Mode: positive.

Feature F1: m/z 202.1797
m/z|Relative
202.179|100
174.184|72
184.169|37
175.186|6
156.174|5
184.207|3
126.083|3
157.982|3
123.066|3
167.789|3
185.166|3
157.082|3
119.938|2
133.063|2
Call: C11H24NO2+; most likely C11H23NO2 as [M+H]+. No structure assigned. A better scan would help confirm this. (p = 0.82). Observed at 186 s.
Assigned peaks: 202.179 C11H24NO2+ precursor; 184.169 C11H22NO+; 174.184 C10H24NO+; 156.174 C10H22N+

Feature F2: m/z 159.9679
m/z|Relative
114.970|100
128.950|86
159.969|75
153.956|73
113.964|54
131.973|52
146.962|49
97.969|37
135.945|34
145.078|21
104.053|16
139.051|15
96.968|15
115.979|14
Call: Reads as inorganic or metal-containing ion. (p = 0.80). Observed at 125 s.

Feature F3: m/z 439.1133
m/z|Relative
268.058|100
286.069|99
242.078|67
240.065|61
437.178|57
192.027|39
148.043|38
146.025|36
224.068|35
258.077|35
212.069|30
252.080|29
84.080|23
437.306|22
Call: By mass alone: 84.080 C5H10N+. Observed at 171 s.

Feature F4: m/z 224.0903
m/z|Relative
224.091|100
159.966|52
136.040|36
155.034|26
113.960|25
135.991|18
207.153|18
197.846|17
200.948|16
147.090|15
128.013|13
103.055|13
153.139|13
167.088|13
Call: Composition C11H14NO4+; not identified further. A better scan would help confirm this. Observed at 135 s.

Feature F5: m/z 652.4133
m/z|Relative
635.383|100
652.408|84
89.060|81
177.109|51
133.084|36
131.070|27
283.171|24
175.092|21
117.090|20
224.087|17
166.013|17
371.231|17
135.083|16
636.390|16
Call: Composition C28H62NO15+; not identified further. A better scan would help confirm this. Observed at 130 s.

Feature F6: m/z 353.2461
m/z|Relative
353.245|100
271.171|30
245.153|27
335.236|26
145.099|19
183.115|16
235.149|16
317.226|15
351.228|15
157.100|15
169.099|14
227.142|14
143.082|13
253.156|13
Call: Composition C24H33O2+; not identified further. (p = 1.00). Observed at 183 s.
Assigned peaks: 353.245 C24H33O2+ precursor; 335.236 C24H31O+; 317.226 C24H29+; 253.156 C18H21O+; 245.153 C16H21O2+; 227.142 C16H19O+; 183.115 C14H15+; 157.100 C12H13+; 145.099 C11H13+

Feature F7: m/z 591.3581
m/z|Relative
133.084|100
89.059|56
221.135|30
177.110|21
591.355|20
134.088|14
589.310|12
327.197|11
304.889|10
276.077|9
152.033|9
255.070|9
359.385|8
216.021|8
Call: Composition C26H55O14+; not identified further. Some main peaks are unassigned, so the spectrum may be mixed. Observed at 123 s.

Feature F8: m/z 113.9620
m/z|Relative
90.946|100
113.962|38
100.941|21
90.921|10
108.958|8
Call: Probably not a sample metabolite as such: iron adduct ion, FeC2H4NO+. A better scan would help confirm this. (p = 0.86). Observed at 141 s.

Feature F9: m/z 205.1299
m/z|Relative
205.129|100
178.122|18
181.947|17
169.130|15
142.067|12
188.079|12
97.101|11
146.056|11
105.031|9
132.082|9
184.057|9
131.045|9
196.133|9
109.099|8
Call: Composition C10H18N2NaO+; not identified further. Another ion of the same compound would help confirm this. Observed at 140 s.

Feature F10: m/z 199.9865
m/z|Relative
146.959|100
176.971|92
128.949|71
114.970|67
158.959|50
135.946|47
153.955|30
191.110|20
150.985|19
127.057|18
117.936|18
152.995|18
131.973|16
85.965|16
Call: Reads as inorganic or metal-containing ion. (p = 0.80). Observed at 127 s.

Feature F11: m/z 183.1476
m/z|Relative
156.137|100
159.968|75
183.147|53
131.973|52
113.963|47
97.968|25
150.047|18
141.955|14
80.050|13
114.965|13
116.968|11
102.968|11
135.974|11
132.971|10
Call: C10H19N2O+; most likely C10H18N2O as [M+H]+. No structure assigned. Some main peaks are unassigned, so the spectrum may be mixed. Observed at 142 s.

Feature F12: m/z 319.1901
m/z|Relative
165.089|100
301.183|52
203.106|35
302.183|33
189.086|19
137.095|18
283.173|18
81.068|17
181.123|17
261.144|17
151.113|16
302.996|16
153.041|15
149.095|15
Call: Composition C19H27O4+; not identified further. A better scan would help confirm this. Some main peaks are unassigned, so the spectrum may be mixed. Observed at 196 s.

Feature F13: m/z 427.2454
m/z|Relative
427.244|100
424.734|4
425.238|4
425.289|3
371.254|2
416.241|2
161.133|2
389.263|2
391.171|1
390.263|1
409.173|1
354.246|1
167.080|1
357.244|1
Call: Ion formula probably C24H36NaO5+. Another ion of the same compound would help confirm this. Observed at 184 s.

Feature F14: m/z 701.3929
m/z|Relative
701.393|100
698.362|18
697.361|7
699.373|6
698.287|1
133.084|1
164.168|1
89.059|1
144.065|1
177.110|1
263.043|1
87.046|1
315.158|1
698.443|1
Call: Ion formula probably C30H62NaO16+. Another ion of the same compound would help confirm this. Observed at 135 s.

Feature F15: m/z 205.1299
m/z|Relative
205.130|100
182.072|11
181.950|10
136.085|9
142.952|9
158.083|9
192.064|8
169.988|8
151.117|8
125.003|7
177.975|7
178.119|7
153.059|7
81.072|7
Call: Composition C10H18N2NaO+; not identified further. Another ion of the same compound would help confirm this. Observed at 136 s.

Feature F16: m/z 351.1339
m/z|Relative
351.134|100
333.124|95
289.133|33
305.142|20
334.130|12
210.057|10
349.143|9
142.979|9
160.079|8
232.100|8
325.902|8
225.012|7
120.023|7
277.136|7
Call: Ranked ion formulas (unconfirmed): C17H23N2O4S+ 0.12. Observed at 120 s.

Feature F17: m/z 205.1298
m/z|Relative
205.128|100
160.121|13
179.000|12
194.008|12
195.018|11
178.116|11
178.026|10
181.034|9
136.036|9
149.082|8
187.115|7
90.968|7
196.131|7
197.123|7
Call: Composition C10H18N2NaO+; not identified further. Another ion of the same compound would help confirm this. Observed at 141 s.

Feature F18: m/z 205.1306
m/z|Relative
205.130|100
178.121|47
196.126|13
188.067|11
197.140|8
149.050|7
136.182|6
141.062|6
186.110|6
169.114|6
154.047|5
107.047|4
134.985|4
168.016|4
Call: Composition C10H18N2NaO+; not identified further. Another ion of the same compound would help confirm this. Observed at 137 s.

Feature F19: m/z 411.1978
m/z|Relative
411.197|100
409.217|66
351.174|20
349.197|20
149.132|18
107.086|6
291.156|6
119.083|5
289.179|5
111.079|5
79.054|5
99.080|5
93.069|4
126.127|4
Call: C19H32NaO8+; most likely C19H32O8 as [M+Na]+. No structure assigned. Observed at 206 s.

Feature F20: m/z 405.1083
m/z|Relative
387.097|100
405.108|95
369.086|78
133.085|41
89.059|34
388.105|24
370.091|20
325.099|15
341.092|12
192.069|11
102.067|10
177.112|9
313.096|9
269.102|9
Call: Precursor loses H2O to 387.097, 2 H2O to 369.086, CH2O2 + H2O to 341.092. By mass alone: 89.059 C4H9O2+. Observed at 150 s.

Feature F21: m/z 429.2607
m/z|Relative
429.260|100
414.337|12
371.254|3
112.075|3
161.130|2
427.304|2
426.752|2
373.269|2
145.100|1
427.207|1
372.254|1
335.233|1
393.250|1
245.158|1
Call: Ion formula probably C24H38NaO5+. A better scan would help confirm this. Observed at 189 s.

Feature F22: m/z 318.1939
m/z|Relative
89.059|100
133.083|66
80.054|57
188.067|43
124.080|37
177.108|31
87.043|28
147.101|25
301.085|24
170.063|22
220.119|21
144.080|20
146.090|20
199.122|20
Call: By mass alone: 144.080 C10H10N+, 89.059 C4H9O2+, 87.043 C4H7O2+. Observed at 129 s.

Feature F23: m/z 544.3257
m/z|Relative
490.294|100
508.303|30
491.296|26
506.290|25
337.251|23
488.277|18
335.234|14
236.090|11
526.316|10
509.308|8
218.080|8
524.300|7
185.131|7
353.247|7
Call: C31H46NO7+; most likely C31H45NO7 as [M+H]+. No structure assigned. (p = 0.84). Observed at 204 s.
Candidates for C31H45NO7 [M+H]+, with the chance of each: CC(CCC(=O)Nc1ccc(O)c(C(=O)O)c1)C1CCC2C3C(O)CC4CC(O)CCC4(C)C3CC(O)C12C (in silico) (12%); CC(CCC(=O)OCc1ccc([N+](=O)[O-])cc1)C1CCC2C3C(O)CC4CC(O)CCC4(C)C3CC(O)C12C (3%); none of these (85%)
Assigned peaks: 508.303 C31H42NO5+; 490.294 C31H40NO4+; 353.247 C24H33O2+; 337.251 C24H33O+; 335.234 C24H31O+; 236.090 C12H14NO4+; 218.080 C12H12NO3+; 185.131 C14H17+

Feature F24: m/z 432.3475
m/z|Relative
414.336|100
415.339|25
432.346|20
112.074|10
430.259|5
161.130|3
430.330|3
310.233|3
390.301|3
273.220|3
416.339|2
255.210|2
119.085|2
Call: Tentatively CC1CNC2C(C)C3C(CC4C5CCC6CC(O)CCC6(C)C5CCC43C)OC2(O)C1 or a related isomer (C27H45NO3, [M+H]+). Class: Steroids and steroid derivatives. (p = 0.51). Observed at 188 s.
Candidates for C27H45NO3 [M+H]+, with the chance of each: CC1CNC2C(C)C3C(CC4C5CCC6CC(O)CCC6(C)C5CCC43C)OC2(O)C1 (35%); CC1CNC2(CC1O)OC1CC3C4CCC5CC(O)CCC5(C)C4CCC3(C)C1C2C (6%); Peimine, CC1CCC2N(C1)CC1C3CC4C(CC(O)C5CC(O)CCC54C)C3CCC1C2(C)O (3%); none of these (56%)
Assigned peaks: 432.346 C27H46NO3+ precursor; 414.336 C27H44NO2+; 112.074 C6H10NO+

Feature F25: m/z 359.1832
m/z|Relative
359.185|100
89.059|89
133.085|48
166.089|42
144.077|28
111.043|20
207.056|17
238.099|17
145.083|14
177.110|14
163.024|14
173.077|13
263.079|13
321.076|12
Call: Ion formula probably C21H27O5+. Observed at 142 s.

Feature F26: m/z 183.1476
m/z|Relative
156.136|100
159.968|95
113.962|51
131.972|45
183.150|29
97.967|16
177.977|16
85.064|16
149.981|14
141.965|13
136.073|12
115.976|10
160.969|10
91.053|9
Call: C10H19N2O+; most likely C10H18N2O as [M+H]+. No structure assigned. Some main peaks are unassigned, so the spectrum may be mixed. Observed at 142 s.

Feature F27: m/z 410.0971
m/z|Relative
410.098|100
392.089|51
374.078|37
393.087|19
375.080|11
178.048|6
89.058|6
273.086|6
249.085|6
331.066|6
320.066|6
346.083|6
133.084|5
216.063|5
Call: C20H16N3O7+; most likely C20H15N3O7 as [M+H]+. No structure assigned. Observed at 155 s.

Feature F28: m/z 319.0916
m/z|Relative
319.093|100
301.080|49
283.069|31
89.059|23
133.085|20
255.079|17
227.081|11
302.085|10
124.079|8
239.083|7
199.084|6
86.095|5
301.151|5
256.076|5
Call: C15H15N2O6+; most likely C15H14N2O6 as [M+H]+. No structure assigned. (p = 0.75). Observed at 139 s.
Assigned peaks: 319.093 C15H15N2O6+ precursor; 301.080 C15H13N2O5+; 283.069 C15H11N2O4+; 227.081 C13H11N2O2+; 199.084 C12H11N2O+; 89.059 C4H9O2+

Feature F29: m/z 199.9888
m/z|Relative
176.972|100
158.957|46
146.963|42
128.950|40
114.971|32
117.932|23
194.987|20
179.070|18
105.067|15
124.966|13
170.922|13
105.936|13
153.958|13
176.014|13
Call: Reads as inorganic or metal-containing ion. (p = 0.80). Observed at 126 s.

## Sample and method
Sample origin: Homo sapiens
Instrument: maXis
Material: feces (swab extract)
Extract: 90% ethanol
Title: AMG 500 09202016
Tags: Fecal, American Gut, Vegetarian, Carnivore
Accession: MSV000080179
